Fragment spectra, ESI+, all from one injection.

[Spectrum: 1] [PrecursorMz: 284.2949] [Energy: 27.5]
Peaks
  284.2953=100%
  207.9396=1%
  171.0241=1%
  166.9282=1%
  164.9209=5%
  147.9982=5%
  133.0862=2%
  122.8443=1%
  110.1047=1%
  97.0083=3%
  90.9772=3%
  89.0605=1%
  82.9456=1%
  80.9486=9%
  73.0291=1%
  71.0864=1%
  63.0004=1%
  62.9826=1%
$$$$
Tentative composition C18H38NO+. The call may need more than this one scan. Elutes at 6.2 min.

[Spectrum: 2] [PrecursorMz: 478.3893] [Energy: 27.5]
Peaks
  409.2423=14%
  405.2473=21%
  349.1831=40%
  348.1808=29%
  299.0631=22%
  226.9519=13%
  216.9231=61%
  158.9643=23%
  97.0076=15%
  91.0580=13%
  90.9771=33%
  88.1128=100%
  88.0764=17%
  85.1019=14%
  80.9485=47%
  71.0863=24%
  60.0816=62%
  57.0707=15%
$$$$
Tentative composition C29H52NO4+. A better scan would help confirm this. Some main peaks are unassigned, so the spectrum may be mixed. The spectrum may be mixed. Elutes at 6.2 min.

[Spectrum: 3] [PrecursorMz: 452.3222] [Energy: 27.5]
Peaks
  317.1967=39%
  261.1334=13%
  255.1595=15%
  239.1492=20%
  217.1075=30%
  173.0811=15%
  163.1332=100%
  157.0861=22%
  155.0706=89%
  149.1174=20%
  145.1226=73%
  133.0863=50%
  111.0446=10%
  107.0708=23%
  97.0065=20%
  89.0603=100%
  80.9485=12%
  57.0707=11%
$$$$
[M+NH4]+ of C22H42O8, probably Bis[2-(2-butoxyethoxy)ethyl] hexandioate, CCCCOCCOCCOC(=O)CCCCC(=O)OCCOCCOCCCC. (p = 0.71). Elutes at 6.2 min.
Chance of each structure for C22H42O8 [M+NH4]+: Bis[2-(2-butoxyethoxy)ethyl] hexandioate, CCCCOCCOCCOC(=O)CCCCC(=O)OCCOCCOCCCC, p=0.71; none of these, p=0.29

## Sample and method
Species: Homo sapiens
MS platform: Thermo Q Exactive Orbitrap
Preparation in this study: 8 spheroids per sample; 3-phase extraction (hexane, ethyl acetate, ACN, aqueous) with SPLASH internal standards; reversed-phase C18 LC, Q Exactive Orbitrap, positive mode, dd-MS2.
Run details: extract: hexane phase; method: hexane phase; reversed phase C18; positive mode; material: Adipocyte spheroids; treatment: adipogenic differentiation cocktail; time: day 12; strain: TERT-hWA
Title: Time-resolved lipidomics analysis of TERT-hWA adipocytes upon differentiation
